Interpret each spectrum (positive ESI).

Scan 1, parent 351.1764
70.0654, 82 "C4H8N+"
72.0812, 55 "C4H10N+"
84.0445, 29 "C4H6NO+"
84.0809, 58 "C5H10N+"
86.0966, 100 "C5H12N+"
110.0715, 18
114.0914, 25 "C6H12NO+"
120.0808, 38 "C8H10N+"
122.0273, 30
128.1070, 48 "C7H14NO+"
129.1022, 26 "C6H13N2O+"
130.0497, 25 "C5H8NO3+"
130.0862, 24 "C6H12NO2+"
136.0755, 42 "C8H10NO+"
187.1078, 27 "C8H15N2O3+ (loss of C6H12O5)"
189.1239, 25 "C8H17N2O3+ (loss of C6H10O5)"
231.1340, 50 "C10H19N2O4+ (loss of C4H8O4)"
267.1329, 36 "C13H19N2O4+ (loss of CH8O4)"
Assignment: Likely formula C14H26N2O8 ([M+H]+, ion C14H27N2O8+). This scan alone may not settle the call. (p = 0.73). tR 0.6 min.

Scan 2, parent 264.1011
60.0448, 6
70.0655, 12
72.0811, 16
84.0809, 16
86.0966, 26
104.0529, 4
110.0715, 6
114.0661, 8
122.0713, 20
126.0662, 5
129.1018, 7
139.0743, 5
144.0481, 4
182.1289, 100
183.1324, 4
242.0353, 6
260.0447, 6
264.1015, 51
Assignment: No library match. Ranked ion formulas (unconfirmed): C9H18N3O4S+ (86% of fragment height). Fragments with one fitting formula: 126.0662 C5H8N3O+, 122.0713 C6H8N3+, 114.0661 C4H8N3O+, 86.0966 C5H12N+, 84.0809 C5H10N+, 72.0811 C4H10N+, 70.0655 C4H8N+, 60.0448 C2H6NO+. Commonly read as 86.0966 (leucine or isoleucine immonium), 84.0809 (lysine or pipecolate immonium), though other structures fit. tR 0.6 min.

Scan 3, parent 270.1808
56.0499, 6 "C3H6N+"
70.0655, 19 "C4H8N+"
72.0811, 28 "C4H10N+ (loss of C9H14N2O3)"
84.0810, 21 "C5H10N+ (loss of C8H14N2O3)"
86.0966, 34 "C5H12N+ (loss of C8H12N2O3)"
110.0716, 13 "C5H8N3+ (loss of C8H16O3)"
120.0808, 8 "C8H10N+ (loss of C5H14N2O3)"
127.0391, 85 "C6H7O3+ (loss of C7H17N3)"
128.1071, 10 "C7H14NO+ (loss of C6H10N2O2)"
129.1020, 6 "C6H13N2O+ (loss of C7H11NO2)"
130.0861, 5 "C6H12NO2+ (loss of C7H12N2O)"
136.0754, 5 "C8H10NO+ (loss of C5H14N2O2)"
148.1118, 6 "C10H14N+ (loss of C3H10N2O3)"
156.0767, 8 "C6H10N3O2+ (loss of C7H14O)"
165.0543, 6
183.1492, 14 "C10H19N2O+ (loss of C3H5NO2)"
228.1706, 10 "C11H22N3O2+ (loss of C2H2O)"
270.1809, 100 "C13H24N3O3+ (precursor)"
Assignment: Best ion formula, uncertain: C13H24N3O3+. Another ion of the same compound would help confirm this. (p = 0.81). tR 0.6 min.

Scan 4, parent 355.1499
70.0655, 39 "C4H8N+"
72.0811, 27 "C4H10N+"
84.0809, 52 "C5H10N+"
86.0964, 45 "C5H12N+"
110.0714, 24
116.0706, 23 "C5H10NO2+"
120.0808, 24 "C8H10N+"
122.0714, 26
129.1024, 19 "C6H13N2O+"
130.0865, 19 "C6H12NO2+"
136.0754, 33 "C8H10NO+"
147.0587, 100
150.0553, 35 "C8H8NO2+"
152.0707, 80 "C8H10NO2+"
164.0704, 70 "C9H10NO2+ (loss of C7H13NO5)"
170.0813, 63 "C8H12NO3+ (loss of C8H11NO4)"
182.0809, 71 "C9H12NO3+ (loss of C7H11NO4)"
224.0895, 70
Assignment: Likely formula C16H22N2O7 ([M+H]+, ion C16H23N2O7+). This scan alone may not settle the call. (p = 0.73). tR 0.6 min.

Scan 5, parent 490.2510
70.0656, 26 "C4H8N+"
72.0812, 32 "C4H10N+"
84.0447, 22 "C4H6NO+"
84.0810, 23 "C5H10N+"
86.0604, 7 "C4H8NO+"
86.0966, 100 "C5H12N+"
87.0999, 6
102.0550, 9 "C4H8NO2+"
116.0703, 7 "C5H10NO2+"
120.0810, 5 "C8H10N+"
127.0860, 5 "C6H11N2O+"
130.0499, 9 "C5H8NO3+"
147.1125, 6 "C6H15N2O2+"
157.1347, 6
183.1136, 6 "C9H15N2O2+"
185.1289, 6 "C9H17N2O2+"
201.0863, 7 "C8H13N2O4+"
229.1178, 7 "C10H17N2O4+"
Assignment: Best ion formula, uncertain: C20H36N5O9+. (p = 0.53). tR 0.6 min.

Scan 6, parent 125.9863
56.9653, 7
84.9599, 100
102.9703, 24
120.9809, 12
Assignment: Probably not a sample metabolite as such: calcium adduct ion, CaC3H4NO2+. (p = 0.65). tR 0.6 min.

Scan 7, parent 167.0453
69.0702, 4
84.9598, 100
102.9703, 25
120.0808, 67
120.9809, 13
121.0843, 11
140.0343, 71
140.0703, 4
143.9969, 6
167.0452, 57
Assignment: Probably not a sample metabolite as such: calcium adduct ion, CaCH11N4O3+. (p = 0.51). tR 0.6 min.

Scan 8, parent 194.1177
58.0656, 16 "C3H8N+ (loss of C8H8O2)"
70.0654, 6 "C4H8N+ (loss of C7H8O2)"
72.0811, 3 "C4H10N+ (loss of C7H6O2)"
84.0810, 3 "C5H10N+ (loss of C6H6O2)"
86.0965, 7 "C5H12N+ (loss of C6H4O2)"
89.0598, 5
107.0491, 2 "C7H7O+ (loss of C4H9NO)"
135.0441, 50 "C8H7O2+ (loss of C3H9N)"
141.9701, 2
142.9782, 2
148.1120, 10 "C10H14N+ (loss of CH2O2)"
170.9736, 4
194.1176, 100 "C11H16NO2+ (precursor)"
Assignment: [M]+ of C11H16NO2; best candidate, uncertain: (4-carboxyphenyl)methyl-trimethylazanium, C[N+](C)(C)Cc1ccc(C(=O)O)cc1. (p = 0.52). tR 0.6 min.
Structure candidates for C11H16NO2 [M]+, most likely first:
  (4-carboxyphenyl)methyl-trimethylazanium, C[N+](C)(C)Cc1ccc(C(=O)O)cc1: 0.52
  (3-carboxyphenyl)methyl-trimethylazanium, C[N+](C)(C)Cc1cccc(C(=O)O)c1: 0.06
  something else: 0.42
